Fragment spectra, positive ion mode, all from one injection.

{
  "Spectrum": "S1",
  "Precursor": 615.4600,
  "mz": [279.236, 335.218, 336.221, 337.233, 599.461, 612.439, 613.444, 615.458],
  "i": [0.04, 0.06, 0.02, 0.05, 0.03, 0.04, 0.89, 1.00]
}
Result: Ion formula probably C36H64NaO6+. This scan alone may not settle the call. Retention time: 5.5 min.

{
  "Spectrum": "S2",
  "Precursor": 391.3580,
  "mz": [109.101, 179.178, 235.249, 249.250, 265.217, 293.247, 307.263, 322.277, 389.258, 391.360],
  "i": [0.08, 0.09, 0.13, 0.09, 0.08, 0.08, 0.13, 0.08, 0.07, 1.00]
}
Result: Ion formula probably C26H47O2+. May be an in-source fragment. Confidence 0.63. Retention time: 5.6 min.
Assigned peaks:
  391.360 precursor
  307.263 C20H35O2+ loss of C6H12
  293.247 C19H33O2+ loss of C7H14
  265.217 C17H29O2+ loss of C9H18
  179.178 C13H23+
  109.101 C8H13+

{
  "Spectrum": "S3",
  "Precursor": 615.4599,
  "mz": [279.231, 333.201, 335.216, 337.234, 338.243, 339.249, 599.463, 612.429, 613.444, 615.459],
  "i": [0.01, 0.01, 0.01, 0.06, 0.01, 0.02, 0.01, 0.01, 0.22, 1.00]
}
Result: C36H64NaO6+; most likely C36H64O6 as [M+Na]+. No structure assigned. Retention time: 5.5 min.

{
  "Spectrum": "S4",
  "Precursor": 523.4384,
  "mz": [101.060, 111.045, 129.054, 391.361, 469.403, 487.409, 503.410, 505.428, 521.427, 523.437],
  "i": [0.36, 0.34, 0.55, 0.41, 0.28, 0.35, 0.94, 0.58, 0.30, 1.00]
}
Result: Ion formula probably C32H59O5+. Another ion of the same compound would help confirm this. Confidence 0.69. Retention time: 5.5 min.
Assigned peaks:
  523.437 precursor
  505.428 C32H57O4+ loss of H2O
  469.403 C32H53O2+ loss of 3 H2O
  391.361 C26H47O2+ loss of C6H12O3
  129.054 C6H9O3+
  111.045 C6H7O2+
  101.060 C5H9O2+

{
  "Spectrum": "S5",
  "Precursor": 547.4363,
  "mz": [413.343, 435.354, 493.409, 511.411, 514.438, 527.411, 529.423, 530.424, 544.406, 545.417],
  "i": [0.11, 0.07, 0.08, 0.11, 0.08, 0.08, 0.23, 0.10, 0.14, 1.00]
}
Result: Ion formula probably C34H59O5+. This scan alone may not settle the call. Retention time: 5.6 min.

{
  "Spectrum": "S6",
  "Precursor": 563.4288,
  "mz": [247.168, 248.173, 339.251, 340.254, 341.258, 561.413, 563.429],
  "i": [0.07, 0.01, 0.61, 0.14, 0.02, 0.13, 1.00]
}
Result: Ion formula probably C32H60NaO6+. Confidence 0.59. Retention time: 5.5 min.

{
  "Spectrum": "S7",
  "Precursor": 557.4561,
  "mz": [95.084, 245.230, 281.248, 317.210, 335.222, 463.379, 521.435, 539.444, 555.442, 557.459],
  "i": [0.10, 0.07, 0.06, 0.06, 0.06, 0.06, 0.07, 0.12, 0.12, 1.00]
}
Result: Ion formula probably C36H61O4+. Confidence 0.61. Retention time: 5.5 min.
Assigned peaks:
  557.459 precursor
  539.444 C36H59O3+ loss of H2O
  521.435 C36H57O2+ loss of 2 H2O
  463.379 C29H51O4+ loss of C7H10
  335.222 C20H31O4+
  317.210 C20H29O3+
  281.248 C18H33O2+
  95.084 C7H11+

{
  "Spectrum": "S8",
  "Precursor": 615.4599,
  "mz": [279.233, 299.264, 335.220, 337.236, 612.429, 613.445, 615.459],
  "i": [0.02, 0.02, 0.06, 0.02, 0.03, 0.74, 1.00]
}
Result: C36H64NaO6+; most likely C36H64O6 as [M+Na]+. No structure assigned. Retention time: 5.5 min.

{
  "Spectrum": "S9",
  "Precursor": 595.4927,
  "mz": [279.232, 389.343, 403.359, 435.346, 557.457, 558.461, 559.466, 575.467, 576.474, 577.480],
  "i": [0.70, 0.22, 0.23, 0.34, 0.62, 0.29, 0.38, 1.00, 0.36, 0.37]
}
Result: Ion formula probably C36H67O6+. Confidence 0.76. Retention time: 5.6 min.
Assigned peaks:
  577.480 C36H65O5+ loss of H2O
  559.466 C36H63O4+ loss of 2 H2O
  435.346 C27H47O4+ loss of C9H20O2
  403.359 C27H47O2+ loss of C9H20O4
  389.343 C26H45O2+
  279.232 C18H31O2+

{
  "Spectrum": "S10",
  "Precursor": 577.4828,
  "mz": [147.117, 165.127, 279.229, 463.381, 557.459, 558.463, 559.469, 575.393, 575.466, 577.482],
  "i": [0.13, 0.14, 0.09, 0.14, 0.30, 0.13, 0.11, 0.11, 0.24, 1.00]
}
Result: Ion formula probably C36H65O5+. Confidence 0.81. Retention time: 5.5 min.
Assigned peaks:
  577.482 precursor
  559.469 C36H63O4+ loss of H2O
  463.381 C29H51O4+ loss of C7H14O
  279.229 C18H31O2+
  165.127 C11H17O+
  147.117 C11H15+

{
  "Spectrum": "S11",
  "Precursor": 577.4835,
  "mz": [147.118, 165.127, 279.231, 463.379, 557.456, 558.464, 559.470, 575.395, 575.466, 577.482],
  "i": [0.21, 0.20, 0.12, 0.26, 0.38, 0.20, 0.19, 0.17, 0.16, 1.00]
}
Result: Ion formula probably C36H65O5+. Confidence 0.51. Retention time: 5.5 min.
Assigned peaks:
  577.482 precursor
  559.470 C36H63O4+ loss of H2O
  463.379 C29H51O4+ loss of C7H14O
  279.231 C18H31O2+
  165.127 C11H17O+
  147.118 C11H15+

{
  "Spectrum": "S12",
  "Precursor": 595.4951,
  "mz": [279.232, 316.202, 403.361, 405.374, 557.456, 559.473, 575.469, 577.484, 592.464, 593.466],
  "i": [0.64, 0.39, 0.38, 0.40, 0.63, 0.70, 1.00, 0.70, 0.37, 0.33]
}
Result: Ion formula probably C36H67O6+. This scan alone may not settle the call. Confidence 0.69. Retention time: 5.6 min.
Assigned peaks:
  577.484 C36H65O5+ loss of H2O
  559.473 C36H63O4+ loss of 2 H2O
  405.374 C27H49O2+ loss of C9H18O4
  403.361 C27H47O2+ loss of C9H20O4
  279.232 C18H31O2+

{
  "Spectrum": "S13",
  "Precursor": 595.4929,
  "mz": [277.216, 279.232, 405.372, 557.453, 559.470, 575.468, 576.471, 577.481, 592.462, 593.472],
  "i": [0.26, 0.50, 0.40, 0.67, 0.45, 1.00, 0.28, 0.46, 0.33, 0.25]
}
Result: Ion formula probably C36H67O6+. Confidence 0.76. Retention time: 5.6 min.
Assigned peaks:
  577.481 C36H65O5+ loss of H2O
  559.470 C36H63O4+ loss of 2 H2O
  405.372 C27H49O2+ loss of C9H18O4
  279.232 C18H31O2+
  277.216 C18H29O2+

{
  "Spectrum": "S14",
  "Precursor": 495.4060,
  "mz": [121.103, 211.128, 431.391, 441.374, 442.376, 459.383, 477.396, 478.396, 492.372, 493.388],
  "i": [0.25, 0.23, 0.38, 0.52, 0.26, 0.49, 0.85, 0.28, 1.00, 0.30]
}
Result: Ion formula probably C30H55O5+. Confidence 0.64. Retention time: 5.5 min.
Assigned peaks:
  477.396 C30H53O4+ loss of H2O
  459.383 C30H51O3+ loss of 2 H2O
  441.374 C30H49O2+ loss of 3 H2O
  431.391 C29H51O2+ loss of CH2O2 + H2O
  121.103 C9H13+

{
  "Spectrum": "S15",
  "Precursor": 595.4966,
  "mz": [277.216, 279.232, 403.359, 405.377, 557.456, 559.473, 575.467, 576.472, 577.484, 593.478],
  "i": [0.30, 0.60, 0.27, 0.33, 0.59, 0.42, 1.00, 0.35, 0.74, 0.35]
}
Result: Ion formula probably C36H67O6+. This scan alone may not settle the call. Confidence 0.75. Retention time: 5.6 min.
Assigned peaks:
  577.484 C36H65O5+ loss of H2O
  559.473 C36H63O4+ loss of 2 H2O
  405.377 C27H49O2+ loss of C9H18O4
  403.359 C27H47O2+ loss of C9H20O4
  279.232 C18H31O2+
  277.216 C18H29O2+

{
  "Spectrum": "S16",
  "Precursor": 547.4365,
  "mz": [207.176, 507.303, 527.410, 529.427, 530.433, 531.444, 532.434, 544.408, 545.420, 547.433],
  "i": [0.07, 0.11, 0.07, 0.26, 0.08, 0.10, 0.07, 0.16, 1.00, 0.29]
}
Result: Ion formula probably C34H59O5+. Retention time: 5.5 min.

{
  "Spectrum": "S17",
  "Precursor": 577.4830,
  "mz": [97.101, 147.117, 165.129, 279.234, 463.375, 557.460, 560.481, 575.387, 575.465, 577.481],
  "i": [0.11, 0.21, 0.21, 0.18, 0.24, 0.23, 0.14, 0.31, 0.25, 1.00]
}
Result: Ion formula probably C36H65O5+. Confidence 0.61. Retention time: 5.5 min.
Assigned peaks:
  577.481 precursor
  463.375 C29H51O4+ loss of C7H14O
  279.234 C18H31O2+
  165.129 C11H17O+
  147.117 C11H15+
  97.101 C7H13+

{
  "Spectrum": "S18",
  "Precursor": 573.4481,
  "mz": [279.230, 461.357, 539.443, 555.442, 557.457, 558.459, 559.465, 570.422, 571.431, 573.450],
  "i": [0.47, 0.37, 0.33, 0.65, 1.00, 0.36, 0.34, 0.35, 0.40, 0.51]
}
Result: Ion formula probably C36H61O5+. This scan alone may not settle the call. Confidence 0.85. Retention time: 5.6 min.
Assigned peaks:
  573.450 precursor
  555.442 C36H59O4+ loss of H2O
  461.357 C29H49O4+ loss of C7H12O
  279.230 C18H31O2+

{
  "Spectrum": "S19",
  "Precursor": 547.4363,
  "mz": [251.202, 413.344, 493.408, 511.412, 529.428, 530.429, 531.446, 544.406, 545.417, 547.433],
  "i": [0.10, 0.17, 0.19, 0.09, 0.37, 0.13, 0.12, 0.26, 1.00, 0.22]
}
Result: Ion formula probably C34H59O5+. Retention time: 5.6 min.

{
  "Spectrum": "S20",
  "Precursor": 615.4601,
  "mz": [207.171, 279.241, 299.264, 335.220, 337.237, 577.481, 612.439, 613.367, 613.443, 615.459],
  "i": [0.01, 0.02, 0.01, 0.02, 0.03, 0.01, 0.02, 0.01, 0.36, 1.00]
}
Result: C36H64NaO6+; most likely C36H64O6 as [M+Na]+. No structure assigned. Retention time: 5.5 min.

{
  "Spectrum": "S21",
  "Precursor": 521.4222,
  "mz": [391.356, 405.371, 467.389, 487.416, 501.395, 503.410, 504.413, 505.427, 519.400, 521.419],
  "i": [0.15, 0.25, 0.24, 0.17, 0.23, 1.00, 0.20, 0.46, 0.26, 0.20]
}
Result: Ion formula probably C32H57O5+. This scan alone may not settle the call. Confidence 0.72. Retention time: 5.6 min.
Assigned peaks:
  521.419 precursor
  503.410 C32H55O4+ loss of H2O
  467.389 C32H51O2+ loss of 3 H2O
  405.371 C27H49O2+ loss of C5H8O3
  391.356 C26H47O2+ loss of C6H10O3

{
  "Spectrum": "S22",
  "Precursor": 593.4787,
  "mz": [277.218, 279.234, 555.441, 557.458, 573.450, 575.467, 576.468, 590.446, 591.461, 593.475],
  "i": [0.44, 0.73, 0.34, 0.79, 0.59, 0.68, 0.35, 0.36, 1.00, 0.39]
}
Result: Ion formula probably C36H65O6+. Confidence 0.59. Retention time: 5.5 min.
Assigned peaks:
  593.475 precursor
  575.467 C36H63O5+ loss of H2O
  557.458 C36H61O4+ loss of 2 H2O
  279.234 C18H31O2+
  277.218 C18H29O2+

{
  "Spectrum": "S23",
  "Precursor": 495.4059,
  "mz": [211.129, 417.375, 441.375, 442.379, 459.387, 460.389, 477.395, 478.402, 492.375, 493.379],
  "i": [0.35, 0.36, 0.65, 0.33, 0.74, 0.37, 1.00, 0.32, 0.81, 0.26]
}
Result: Ion formula probably C30H55O5+. Confidence 0.83. Retention time: 5.5 min.
Assigned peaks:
  477.395 C30H53O4+ loss of H2O
  459.387 C30H51O3+ loss of 2 H2O
  441.375 C30H49O2+ loss of 3 H2O
  417.375 C28H49O2+ loss of C2H6O3

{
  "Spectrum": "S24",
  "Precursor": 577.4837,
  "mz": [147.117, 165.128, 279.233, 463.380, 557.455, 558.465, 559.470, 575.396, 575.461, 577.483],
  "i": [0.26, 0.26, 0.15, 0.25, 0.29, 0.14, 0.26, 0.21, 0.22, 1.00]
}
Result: Ion formula probably C36H65O5+. Confidence 0.51. Retention time: 5.5 min.
Assigned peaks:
  577.483 precursor
  559.470 C36H63O4+ loss of H2O
  463.380 C29H51O4+ loss of C7H14O
  279.233 C18H31O2+
  165.128 C11H17O+
  147.117 C11H15+

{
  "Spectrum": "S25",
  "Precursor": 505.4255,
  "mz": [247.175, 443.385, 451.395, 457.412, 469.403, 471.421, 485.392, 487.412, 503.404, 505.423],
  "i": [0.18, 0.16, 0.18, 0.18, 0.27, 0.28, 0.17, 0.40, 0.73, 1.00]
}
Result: Ion formula probably C32H57O4+. May be an in-source fragment. Retention time: 5.6 min.

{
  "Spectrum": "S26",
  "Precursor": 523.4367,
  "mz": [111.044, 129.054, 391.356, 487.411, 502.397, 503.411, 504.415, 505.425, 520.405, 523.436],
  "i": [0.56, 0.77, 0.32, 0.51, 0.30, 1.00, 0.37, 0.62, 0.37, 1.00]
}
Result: Ion formula probably C32H59O5+. Another ion of the same compound would help confirm this. Confidence 0.73. Retention time: 5.5 min.
Assigned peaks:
  523.436 precursor
  505.425 C32H57O4+ loss of H2O
  487.411 C32H55O3+ loss of 2 H2O
  391.356 C26H47O2+ loss of C6H12O3
  129.054 C6H9O3+
  111.044 C6H7O2+

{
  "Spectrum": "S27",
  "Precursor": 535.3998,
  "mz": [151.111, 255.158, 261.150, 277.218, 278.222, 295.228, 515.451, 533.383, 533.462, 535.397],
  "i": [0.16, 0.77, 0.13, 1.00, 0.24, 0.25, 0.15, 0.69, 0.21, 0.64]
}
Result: Formula candidates: C32H55O6+ (83% of fragment height). Top candidate: [M+H]+ of C32H54O6. Assuming C32H55O6+: main product ions: 295.228 C18H31O3+, 277.218 C18H29O2+, 261.150 C16H21O3+, 255.158 C14H23O4+, 151.111 C10H15O+. Retention time: 5.5 min.

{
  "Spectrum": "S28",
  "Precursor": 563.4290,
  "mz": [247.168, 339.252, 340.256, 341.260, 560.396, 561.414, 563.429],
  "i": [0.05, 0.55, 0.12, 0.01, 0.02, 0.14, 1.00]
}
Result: Ion formula probably C32H60NaO6+. Confidence 0.59. Retention time: 5.5 min.

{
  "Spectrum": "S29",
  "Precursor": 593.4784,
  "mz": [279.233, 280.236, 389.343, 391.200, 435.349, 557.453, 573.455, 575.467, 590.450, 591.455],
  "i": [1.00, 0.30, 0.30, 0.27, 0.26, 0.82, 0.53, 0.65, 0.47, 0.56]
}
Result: Ion formula probably C36H65O6+. Confidence 0.60. Retention time: 5.5 min.
Assigned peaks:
  575.467 C36H63O5+ loss of H2O
  557.453 C36H61O4+ loss of 2 H2O
  435.349 C27H47O4+ loss of C9H18O2
  389.343 C26H45O2+
  279.233 C18H31O2+

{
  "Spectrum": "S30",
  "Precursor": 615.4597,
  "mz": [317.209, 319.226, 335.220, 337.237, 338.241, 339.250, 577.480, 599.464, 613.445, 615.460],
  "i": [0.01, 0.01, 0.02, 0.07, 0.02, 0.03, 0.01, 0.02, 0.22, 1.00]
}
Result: C36H64NaO6+; most likely C36H64O6 as [M+Na]+. No structure assigned. Retention time: 5.5 min.

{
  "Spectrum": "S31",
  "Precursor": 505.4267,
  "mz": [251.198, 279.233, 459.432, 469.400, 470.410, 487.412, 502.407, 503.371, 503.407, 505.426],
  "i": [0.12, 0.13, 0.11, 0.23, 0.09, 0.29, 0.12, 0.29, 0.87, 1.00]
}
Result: Ion formula probably C32H57O4+. May be an in-source fragment. Retention time: 5.6 min.

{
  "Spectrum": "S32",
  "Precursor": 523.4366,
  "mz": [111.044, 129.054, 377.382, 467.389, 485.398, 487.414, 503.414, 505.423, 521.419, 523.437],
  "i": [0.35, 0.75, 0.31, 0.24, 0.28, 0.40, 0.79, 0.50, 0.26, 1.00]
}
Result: Ion formula probably C32H59O5+. Another ion of the same compound would help confirm this. Confidence 0.72. Retention time: 5.5 min.
Assigned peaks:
  523.437 precursor
  505.423 C32H57O4+ loss of H2O
  487.414 C32H55O3+ loss of 2 H2O
  377.382 C26H49O+ loss of C6H10O4
  129.054 C6H9O3+
  111.044 C6H7O2+

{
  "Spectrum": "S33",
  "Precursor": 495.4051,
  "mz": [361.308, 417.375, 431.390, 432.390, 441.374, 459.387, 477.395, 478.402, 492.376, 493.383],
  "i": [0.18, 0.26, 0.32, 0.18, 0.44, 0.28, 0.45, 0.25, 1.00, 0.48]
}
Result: Ion formula probably C30H55O5+. Confidence 0.65. Retention time: 5.5 min.
Assigned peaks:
  477.395 C30H53O4+ loss of H2O
  459.387 C30H51O3+ loss of 2 H2O
  441.374 C30H49O2+ loss of 3 H2O
  431.390 C29H51O2+ loss of CH2O2 + H2O
  417.375 C28H49O2+ loss of C2H6O3
  361.308 C24H41O2+ loss of C6H14O3

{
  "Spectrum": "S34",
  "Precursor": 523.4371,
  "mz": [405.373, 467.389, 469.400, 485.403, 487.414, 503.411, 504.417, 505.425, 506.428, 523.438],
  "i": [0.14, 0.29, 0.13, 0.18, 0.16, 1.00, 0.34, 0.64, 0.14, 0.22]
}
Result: Ion formula probably C32H59O5+. Another ion of the same compound would help confirm this. Retention time: 5.6 min.

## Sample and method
Organism or sample type: Homo sapiens
MS platform: maXis
Preparation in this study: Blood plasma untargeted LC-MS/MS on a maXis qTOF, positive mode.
This injection: treatment: probe drugs (omeprazole, dextromethorphan, caffeine, midazolam); clinical group: before antibiotics; material: blood plasma; method: LC-MS/MS positive mode maXis; time: 480 min after dosing
Project: INN - Drug Metabolism Blood
Keywords: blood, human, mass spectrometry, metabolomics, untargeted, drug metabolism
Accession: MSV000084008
